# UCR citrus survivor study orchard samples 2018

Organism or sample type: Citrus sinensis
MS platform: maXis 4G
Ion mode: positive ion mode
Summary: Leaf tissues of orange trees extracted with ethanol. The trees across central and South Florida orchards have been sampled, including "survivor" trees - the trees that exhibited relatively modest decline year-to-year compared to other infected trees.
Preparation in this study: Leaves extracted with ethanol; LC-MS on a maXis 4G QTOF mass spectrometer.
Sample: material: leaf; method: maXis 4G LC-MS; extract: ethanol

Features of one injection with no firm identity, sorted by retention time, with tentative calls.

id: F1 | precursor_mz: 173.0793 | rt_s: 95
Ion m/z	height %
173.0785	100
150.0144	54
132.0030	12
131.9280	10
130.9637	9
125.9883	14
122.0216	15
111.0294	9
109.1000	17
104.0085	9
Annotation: Tentative composition C6H14NaO4+. This spectrum alone may not be enough to confirm it.

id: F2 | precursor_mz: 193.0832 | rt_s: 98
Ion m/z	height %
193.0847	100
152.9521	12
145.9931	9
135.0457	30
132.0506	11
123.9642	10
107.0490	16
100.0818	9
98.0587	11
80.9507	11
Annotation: No formula scored well. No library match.

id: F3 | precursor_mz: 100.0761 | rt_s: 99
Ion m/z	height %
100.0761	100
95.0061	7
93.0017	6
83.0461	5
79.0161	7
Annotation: Tentative composition C5H10NO+. This scan alone may not settle the call.
